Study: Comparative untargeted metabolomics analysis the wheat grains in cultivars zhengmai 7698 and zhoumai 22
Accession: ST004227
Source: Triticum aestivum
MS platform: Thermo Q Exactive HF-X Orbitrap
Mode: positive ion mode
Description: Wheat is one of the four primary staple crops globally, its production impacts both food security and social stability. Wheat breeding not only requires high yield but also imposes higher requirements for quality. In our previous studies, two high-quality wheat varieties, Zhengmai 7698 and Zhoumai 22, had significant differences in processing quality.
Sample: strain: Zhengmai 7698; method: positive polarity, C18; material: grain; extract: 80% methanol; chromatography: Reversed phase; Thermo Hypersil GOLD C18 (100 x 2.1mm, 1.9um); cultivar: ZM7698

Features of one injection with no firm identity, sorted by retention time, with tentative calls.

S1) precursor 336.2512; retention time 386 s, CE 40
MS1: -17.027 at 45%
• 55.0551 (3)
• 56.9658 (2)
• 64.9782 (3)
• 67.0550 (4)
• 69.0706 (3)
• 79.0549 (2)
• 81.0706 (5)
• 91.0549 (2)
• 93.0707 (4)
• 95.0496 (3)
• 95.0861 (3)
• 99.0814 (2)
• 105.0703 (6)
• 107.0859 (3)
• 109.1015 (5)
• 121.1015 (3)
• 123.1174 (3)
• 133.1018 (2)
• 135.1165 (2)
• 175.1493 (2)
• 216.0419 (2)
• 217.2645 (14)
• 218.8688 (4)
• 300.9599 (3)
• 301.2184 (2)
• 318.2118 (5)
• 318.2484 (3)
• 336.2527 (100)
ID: Fragments with one fitting formula: 135.1165 C10H15+, 133.1018 C10H13+, 123.1174 C9H15+, 121.1015 C9H13+, 109.1015 C8H13+, 107.0859 C8H11+, 105.0703 C8H9+, 99.0814 C6H11O+, 95.0861 C7H11+, 95.0496 C6H7O+, 93.0707 C7H9+, 91.0549 C7H7+, 81.0706 C6H9+, 79.0549 C6H7+, 69.0706 C5H9+, 67.0550 C5H7+, 55.0551 C4H7+.

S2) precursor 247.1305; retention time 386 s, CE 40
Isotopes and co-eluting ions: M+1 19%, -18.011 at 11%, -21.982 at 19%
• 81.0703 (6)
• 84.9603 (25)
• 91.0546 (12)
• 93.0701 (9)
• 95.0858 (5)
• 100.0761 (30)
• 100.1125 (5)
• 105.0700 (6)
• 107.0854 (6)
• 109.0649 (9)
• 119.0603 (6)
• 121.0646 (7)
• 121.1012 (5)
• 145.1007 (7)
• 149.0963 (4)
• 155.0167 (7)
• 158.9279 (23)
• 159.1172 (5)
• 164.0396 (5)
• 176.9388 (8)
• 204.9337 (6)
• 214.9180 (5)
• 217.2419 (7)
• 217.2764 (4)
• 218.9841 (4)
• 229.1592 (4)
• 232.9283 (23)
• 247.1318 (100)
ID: C13H20NaO3+; most likely C13H20O3 as [M+Na]+. No structure assigned.

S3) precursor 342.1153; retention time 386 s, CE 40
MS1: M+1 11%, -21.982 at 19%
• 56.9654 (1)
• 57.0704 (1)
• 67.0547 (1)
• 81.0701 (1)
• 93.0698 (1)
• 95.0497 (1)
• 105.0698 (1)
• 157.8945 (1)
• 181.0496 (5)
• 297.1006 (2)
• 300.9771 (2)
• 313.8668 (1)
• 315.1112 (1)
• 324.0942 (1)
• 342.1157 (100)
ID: Fragments with one fitting formula: 105.0698 C8H9+, 95.0497 C6H7O+, 93.0698 C7H9+, 81.0701 C6H9+, 67.0547 C5H7+, 57.0704 C4H9+.

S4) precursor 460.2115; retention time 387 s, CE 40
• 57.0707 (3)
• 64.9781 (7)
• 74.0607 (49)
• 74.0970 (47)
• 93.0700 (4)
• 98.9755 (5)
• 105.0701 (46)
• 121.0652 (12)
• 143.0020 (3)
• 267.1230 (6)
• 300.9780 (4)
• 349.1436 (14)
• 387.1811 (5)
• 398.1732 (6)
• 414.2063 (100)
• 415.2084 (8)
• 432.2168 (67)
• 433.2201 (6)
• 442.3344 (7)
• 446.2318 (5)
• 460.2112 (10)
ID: Precursor loses CO to 432.2168, CH2O2 to 414.2063. Candidate ion formulas, none certain: C20H34N3O7S+ 0.76. The first would be C20H33N3O7S as [M+H]+. Assuming C20H34N3O7S+: assigned ions: 432.2168 C19H34N3O6S+, 414.2063 C19H32N3O5S+, 349.1436 C14H25N2O6S+, 267.1230 C14H19O5+, 121.0652 C8H9O+, 105.0701 C8H9+, 98.9755 H3O4S+, 74.0970 C4H12N+, 74.0607 C3H8NO+. The spectrum may be mixed.

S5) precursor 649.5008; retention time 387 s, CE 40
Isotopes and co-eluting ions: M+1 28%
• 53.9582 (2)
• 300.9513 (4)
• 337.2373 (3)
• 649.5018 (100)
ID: Ion formula C37H70NaO7+; adduct and structure open. This scan alone may not settle the call.

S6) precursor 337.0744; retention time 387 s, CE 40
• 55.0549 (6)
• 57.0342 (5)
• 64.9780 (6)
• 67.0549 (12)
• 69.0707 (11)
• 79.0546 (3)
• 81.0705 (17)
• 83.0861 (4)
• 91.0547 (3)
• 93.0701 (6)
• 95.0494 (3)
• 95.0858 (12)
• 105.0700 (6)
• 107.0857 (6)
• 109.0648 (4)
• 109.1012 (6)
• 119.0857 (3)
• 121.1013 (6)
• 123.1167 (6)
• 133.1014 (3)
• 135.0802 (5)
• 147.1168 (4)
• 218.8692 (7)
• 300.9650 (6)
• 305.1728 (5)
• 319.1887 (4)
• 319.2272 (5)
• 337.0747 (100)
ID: Fragments with one fitting formula: 147.1168 C11H15+, 133.1014 C10H13+, 123.1167 C9H15+, 121.1013 C9H13+, 119.0857 C9H11+, 109.1012 C8H13+, 107.0857 C8H11+, 105.0700 C8H9+, 95.0858 C7H11+, 95.0494 C6H7O+, 93.0701 C7H9+, 91.0547 C7H7+, 83.0861 C6H11+, 81.0705 C6H9+, 79.0546 C6H7+, 69.0707 C5H9+, 67.0549 C5H7+, 57.0342 C3H5O+, 55.0549 C4H7+. Possible markers: 91.0547 (benzyl or tropylium). Candidate ion formulas, none certain: C10H18NaO11+ 0.35; C16H17O6S+ 0.35. The spectrum may be mixed.

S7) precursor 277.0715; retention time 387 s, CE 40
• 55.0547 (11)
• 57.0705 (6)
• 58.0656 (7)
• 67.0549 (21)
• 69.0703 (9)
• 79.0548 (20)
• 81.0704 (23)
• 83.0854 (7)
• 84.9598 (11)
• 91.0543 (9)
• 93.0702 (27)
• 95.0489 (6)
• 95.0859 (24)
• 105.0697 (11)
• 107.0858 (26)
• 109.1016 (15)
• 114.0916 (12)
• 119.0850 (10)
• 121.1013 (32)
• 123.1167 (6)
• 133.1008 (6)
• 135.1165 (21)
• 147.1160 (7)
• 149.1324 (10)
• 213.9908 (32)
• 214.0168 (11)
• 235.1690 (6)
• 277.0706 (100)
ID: Best ion formula, uncertain: C14H13O6+. This spectrum alone may not be enough to confirm it. The spectrum may be mixed.

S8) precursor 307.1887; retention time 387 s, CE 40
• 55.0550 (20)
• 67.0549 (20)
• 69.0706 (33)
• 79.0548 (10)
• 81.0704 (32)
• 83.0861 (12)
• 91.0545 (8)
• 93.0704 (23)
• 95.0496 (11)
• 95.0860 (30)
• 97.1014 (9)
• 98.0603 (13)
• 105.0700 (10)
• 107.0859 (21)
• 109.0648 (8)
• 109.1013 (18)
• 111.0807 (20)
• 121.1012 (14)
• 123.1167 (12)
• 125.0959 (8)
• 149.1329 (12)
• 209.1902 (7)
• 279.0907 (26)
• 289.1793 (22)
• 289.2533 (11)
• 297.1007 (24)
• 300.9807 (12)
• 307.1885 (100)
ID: Precursor loses H2O to 289.1793. Fragments with one fitting formula: 149.1329 C11H17+, 123.1167 C9H15+, 121.1012 C9H13+, 111.0807 C7H11O+, 109.1013 C8H13+, 107.0859 C8H11+, 105.0700 C8H9+, 98.0603 C5H8NO+, 97.1014 C7H13+, 95.0860 C7H11+, 95.0496 C6H7O+, 93.0704 C7H9+, 91.0545 C7H7+, 83.0861 C6H11+, 81.0704 C6H9+, 79.0548 C6H7+, 69.0706 C5H9+, 67.0549 C5H7+, 55.0550 C4H7+. Possible markers: 91.0545 (benzyl or tropylium). The spectrum may be mixed.
